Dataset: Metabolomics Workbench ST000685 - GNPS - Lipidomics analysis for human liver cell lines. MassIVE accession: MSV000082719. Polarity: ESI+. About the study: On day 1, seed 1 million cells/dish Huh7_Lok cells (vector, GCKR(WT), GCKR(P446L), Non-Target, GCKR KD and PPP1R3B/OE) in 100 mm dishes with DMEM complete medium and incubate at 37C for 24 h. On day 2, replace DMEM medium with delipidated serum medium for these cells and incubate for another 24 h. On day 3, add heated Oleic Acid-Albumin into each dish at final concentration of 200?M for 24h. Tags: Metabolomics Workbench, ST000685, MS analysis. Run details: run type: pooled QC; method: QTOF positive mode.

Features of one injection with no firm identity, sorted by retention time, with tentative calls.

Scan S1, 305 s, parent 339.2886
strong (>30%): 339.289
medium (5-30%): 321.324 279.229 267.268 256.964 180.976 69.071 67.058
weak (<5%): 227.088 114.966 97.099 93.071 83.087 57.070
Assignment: Tentative composition C21H39O3+. A better scan would help confirm this.

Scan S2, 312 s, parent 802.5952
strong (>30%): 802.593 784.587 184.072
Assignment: A weak lead: PC 36:2;O, C44H84NO9P, [M+H]+. A better scan would help confirm this.

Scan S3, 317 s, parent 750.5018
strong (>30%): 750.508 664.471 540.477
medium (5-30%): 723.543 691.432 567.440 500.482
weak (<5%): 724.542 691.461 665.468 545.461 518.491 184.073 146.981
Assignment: Main product ions: 691.432 C37H65NaO8P+, 146.981 C2H5NaO4P+. Probably PC 32:3, C40H74NO8P, as [M+Na]+.

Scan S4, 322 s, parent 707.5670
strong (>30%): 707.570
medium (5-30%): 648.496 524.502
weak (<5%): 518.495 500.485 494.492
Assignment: Candidate ion formulas, none certain: C38H80N2O7P+, score 0.08.

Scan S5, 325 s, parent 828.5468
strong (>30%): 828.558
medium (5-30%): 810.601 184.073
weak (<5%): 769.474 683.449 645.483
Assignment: Tentative composition C46H78NNaO8P+. What was isolated is the M+2 isotope of that ion.

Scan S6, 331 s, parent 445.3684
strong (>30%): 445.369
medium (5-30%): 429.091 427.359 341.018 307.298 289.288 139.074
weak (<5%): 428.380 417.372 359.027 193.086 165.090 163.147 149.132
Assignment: Mass differences fit H2O to 427.359, CO to 417.372. Composition C29H49O3+; not identified further.

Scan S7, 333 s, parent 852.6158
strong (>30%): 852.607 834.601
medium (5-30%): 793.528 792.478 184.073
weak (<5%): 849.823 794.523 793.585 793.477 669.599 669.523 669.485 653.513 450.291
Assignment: Mass differences fit H2O to 834.601. Fragment formulas: 834.601 C48H85NO8P+, 669.599 C41H81O6+, 669.485 C38H70O7P+, 184.073 C5H15NO4P+. Tentative composition C48H87NO9P+.

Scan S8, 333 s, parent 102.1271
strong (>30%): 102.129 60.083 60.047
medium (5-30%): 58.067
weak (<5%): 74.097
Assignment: Tentative composition C6H16N+.

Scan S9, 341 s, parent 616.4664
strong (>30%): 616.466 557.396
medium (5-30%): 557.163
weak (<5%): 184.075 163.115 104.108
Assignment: A weak lead: LPC O-24:0, C32H68NO6P, [M+Na]+. A better scan would help confirm this.

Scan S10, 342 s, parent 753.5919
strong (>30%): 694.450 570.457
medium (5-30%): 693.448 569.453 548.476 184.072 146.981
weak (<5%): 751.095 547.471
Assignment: Peaks explained: 548.476 C31H67NO4P+, 184.072 C5H15NO4P+. Tentative composition C43H82N2O6P+.

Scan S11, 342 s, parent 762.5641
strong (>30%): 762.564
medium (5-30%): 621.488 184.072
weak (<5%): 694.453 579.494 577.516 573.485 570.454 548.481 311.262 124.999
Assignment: Fragment formulas: 579.494 C36H67O5+, 577.516 C37H69O4+, 184.072 C5H15NO4P+. A weak lead: PS O-35:1, C41H80NO9P, [M+H]+.

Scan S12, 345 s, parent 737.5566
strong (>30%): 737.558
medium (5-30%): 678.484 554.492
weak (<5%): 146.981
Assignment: Mass differences fit C3H9N to 678.484. Ion C40H79N2NaO6P+, likely [M+Na]+ of C40H79N2O6P; structure open.

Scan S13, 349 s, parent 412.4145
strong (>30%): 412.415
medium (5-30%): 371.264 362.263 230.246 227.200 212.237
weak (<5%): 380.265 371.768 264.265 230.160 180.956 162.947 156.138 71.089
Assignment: Ion C26H54NO2+, likely [M+H]+ of C26H53NO2; structure open. A better scan would help confirm this.
Chance of each structure for C26H53NO2 [M+H]+: CCCCCCCCCCCCNCCOC(=O)CCCCCCCCCCC (in silico) (0.12); something else (0.88)

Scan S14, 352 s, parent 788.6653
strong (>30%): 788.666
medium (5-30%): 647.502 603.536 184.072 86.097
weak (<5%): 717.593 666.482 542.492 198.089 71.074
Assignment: Fragments: 717.593 C40H82N2O6P+, 86.097 C5H12N+. A weak lead: SM 39:2;O2, C44H87N2O6P, [M+NH4]+.

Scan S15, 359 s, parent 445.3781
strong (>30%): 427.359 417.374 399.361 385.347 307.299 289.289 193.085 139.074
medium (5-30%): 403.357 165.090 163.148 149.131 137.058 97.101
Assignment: Fragments with one fitting formula: 163.148 C12H19+, 97.101 C7H13+. Candidate ion formulas, none certain: C28H49N2O2+, score 0.29.

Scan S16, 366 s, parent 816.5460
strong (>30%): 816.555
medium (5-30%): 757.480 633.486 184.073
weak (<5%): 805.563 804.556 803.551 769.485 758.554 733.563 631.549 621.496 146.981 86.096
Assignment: Assigned ions: 757.480 C42H71NaO8P+, 146.981 C2H5NaO4P+, 86.096 C5H12N+. Ion C45H80NNaO8P+, likely [M+Na]+ of C45H80NO8P; structure open. Class: Glycerophospholipids.

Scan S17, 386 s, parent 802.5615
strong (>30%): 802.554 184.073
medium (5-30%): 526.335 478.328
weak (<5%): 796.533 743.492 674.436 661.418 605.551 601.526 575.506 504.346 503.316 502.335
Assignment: Assigned ions: 504.346 C26H51NO6P+, 478.328 C24H49NO6P+, 184.073 C5H15NO4P+. Tentative composition C43H81NO10P+.

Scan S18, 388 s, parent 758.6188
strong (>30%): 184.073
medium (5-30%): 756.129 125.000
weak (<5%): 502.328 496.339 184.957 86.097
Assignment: Tentative composition C42H85N3O6P+. This ion alone may not settle the call.

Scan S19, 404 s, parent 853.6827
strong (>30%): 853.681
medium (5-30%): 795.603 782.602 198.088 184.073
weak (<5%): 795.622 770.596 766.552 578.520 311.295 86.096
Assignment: Assigned ions: 795.603 C45H84N2O7P+, 782.602 C45H85NO7P+. Tentative composition C49H94N2O7P+.

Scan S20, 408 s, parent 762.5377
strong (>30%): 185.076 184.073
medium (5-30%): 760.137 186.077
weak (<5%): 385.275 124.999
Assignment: Tentative composition C44H77NO7P+. A better scan would help confirm this.

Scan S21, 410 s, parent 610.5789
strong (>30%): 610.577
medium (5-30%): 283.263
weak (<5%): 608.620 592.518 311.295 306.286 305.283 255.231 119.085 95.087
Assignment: Main product ions: 311.295 C20H39O2+, 283.263 C18H35O2+, 255.231 C16H31O2+. Tentative composition C38H76NO4+.
Chance of each structure for C38H76NO4 [M]+: bis(2-hexadecanoyloxyethyl)-dimethylazanium, CCCCCCCCCCCCCCCC(=O)OCC[N+](C)(C)CCOC(=O)CCCCCCCCCCCCCCC (0.36); something else (0.64)

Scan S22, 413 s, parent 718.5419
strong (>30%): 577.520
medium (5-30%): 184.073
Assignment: Mass differences fit C2H8NO4P to 577.520. Fragments: 577.520 C37H69O4+, 184.073 C5H15NO4P+. Tentative composition C39H77NO8P+.

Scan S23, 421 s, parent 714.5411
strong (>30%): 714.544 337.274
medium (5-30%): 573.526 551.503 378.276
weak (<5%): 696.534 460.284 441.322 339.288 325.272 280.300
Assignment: Fragment formulas: 696.534 C40H75NO6P+, 573.526 C38H69O3+, 551.503 C35H67O4+, 337.274 C21H37O3+. Tentative composition C40H77NO7P+.

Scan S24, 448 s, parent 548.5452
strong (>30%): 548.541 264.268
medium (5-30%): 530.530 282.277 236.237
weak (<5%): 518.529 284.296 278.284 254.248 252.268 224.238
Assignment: Peaks explained: 530.530 C36H68NO+, 264.268 C18H34N+, 236.237 C16H30N+. A weak lead: Cer 36:1;O2, C36H71NO3, [M+H-H2O]+.

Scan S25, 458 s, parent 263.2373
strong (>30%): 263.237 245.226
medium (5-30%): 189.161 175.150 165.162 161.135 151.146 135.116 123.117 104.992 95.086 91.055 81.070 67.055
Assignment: Mass differences fit H2O to 245.226. Fragments: 245.226 C18H29+, 95.086 C7H11+, 67.055 C5H7+. Composition C18H31O+; not identified further.

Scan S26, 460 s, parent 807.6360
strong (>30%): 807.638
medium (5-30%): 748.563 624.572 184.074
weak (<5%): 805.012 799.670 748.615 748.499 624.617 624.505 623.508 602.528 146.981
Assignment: Mass differences fit C3H9N to 748.563. Fragments: 748.563 C42H80NNaO6P+, 624.505 C35H72NNaO4P+. Probably SM 40:2;O2, C45H89N2O6P, as [M+Na]+.

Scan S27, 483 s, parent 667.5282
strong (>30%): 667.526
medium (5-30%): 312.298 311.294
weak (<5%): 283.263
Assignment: Tentative composition C41H72NaO5+.

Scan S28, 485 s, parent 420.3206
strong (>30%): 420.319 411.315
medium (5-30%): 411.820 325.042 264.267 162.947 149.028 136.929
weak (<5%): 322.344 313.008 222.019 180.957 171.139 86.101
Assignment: Mass differences fit H3PO4 to 322.344. Fragments with one fitting formula: 171.139 C10H19O2+.

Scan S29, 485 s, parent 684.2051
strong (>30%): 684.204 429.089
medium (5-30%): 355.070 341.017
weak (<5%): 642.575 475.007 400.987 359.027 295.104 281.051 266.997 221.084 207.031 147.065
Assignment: Likely siloxane background ion.
